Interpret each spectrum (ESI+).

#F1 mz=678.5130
95.0855 5 C7H11+
109.1000 4
207.2140 4 C15H27+
237.2222 5 C16H29O+
239.2376 6 C16H31O+
268.2660 13 C17H34NO+
299.2613 8 C18H35O3+
311.2571 8 C19H35O3+
535.4701 67
536.4749 27
537.4882 100 C34H65O4+ (C2H8NO4P lost)
538.4901 34
539.4949 8
Best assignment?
Likely formula C36H72NO8P ([M+H]+, ion C36H73NO8P+). Class: Glycerophospholipids. A better scan would help confirm this. RT 10.5 min.

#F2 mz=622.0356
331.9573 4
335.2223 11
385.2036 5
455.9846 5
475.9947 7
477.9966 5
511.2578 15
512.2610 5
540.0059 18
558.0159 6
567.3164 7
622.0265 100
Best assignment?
Likely inorganic or metal-containing ion. A better scan would help confirm this. RT 11.3 min.

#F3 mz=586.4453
250.0635 1
282.1642 1
306.1252 6 C16H21NO3P+
307.1294 1
324.2103 2
342.2150 2
362.1909 11 C20H29NO3P+
363.1954 2
418.2511 34 C24H37NO3P+ (C12H24 lost)
419.2523 8
420.2559 1
474.3139 100 C28H45NO3P+ (C8H16 lost)
475.3160 25
476.3178 4
530.3757 26 C32H53NO3P+ (C4H8 lost)
531.3812 9
532.3835 2
586.4391 3 C36H61NO3P+ (precursor)
What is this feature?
Likely formula C36H60NO3P ([M+H]+, ion C36H61NO3P+). Class: Benzene and substituted derivatives. RT 11.8 min.
Ranked candidates for C36H60NO3P [M+H]+: 0.11 CCCCN(CCCC)P(=O)(Oc1ccc(C(C)(C)C)cc1C(C)(C)C)Oc1ccc(C(C)(C)C)cc1C(C)(C)C (in silico); 0.03 CC(C)(C)c1cc(C(C)(C)C)c(OP(N)(=O)Oc2c(C(C)(C)C)cc(C(C)(C)C)cc2C(C)(C)C)c(C(C)(C)C)c1 (in silico); 0.86 not listed

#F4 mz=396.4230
284.2959 5 C18H38NO+ (C8H16 lost)
340.3596 11 C22H46NO+ (C4H8 lost)
396.4196 100 C26H54NO+ (precursor)
Annotation?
Likely formula C26H53NO ([M+H]+, ion C26H54NO+). Class: Fatty Acyls. RT 12.1 min.
Ranked candidates for C26H53NO [M+H]+: 0.20 N,N-dibutyloctadecanamide, CCCCCCCCCCCCCCCCCC(=O)N(CCCC)CCCC; 0.09 N,N-bis(2-methylpropyl)octadecanamide, CCCCCCCCCCCCCCCCCC(=O)N(CC(C)C)CC(C)C; 0.04 16-methyl-N-octylheptadecanamide, CCCCCCCCNC(=O)CCCCCCCCCCCCCCC(C)C; 0.67 not listed

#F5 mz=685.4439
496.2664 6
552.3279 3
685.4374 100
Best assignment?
Ion formula probably C42H63NaO4P+. This ion alone may not settle the call. RT 12.3 min.

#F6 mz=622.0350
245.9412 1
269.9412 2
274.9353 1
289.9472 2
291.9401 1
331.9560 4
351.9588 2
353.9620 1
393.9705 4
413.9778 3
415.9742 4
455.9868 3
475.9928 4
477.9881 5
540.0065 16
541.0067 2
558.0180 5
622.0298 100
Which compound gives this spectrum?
Likely inorganic or metal-containing ion. A better scan would help confirm this. RT 13.4 min.

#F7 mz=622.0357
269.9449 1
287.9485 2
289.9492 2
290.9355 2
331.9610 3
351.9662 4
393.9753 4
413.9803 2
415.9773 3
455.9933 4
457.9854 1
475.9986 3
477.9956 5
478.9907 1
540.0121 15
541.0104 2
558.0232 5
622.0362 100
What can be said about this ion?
Likely inorganic or metal-containing ion. A better scan would help confirm this. RT 14.0 min.

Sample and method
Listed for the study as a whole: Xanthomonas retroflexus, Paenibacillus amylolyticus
Instrument: microTOF LC
This injection: extract: pooled methanol, butanol and ethyl acetate; medium: 50% tryptic soy agar; time: 24 h
Dataset: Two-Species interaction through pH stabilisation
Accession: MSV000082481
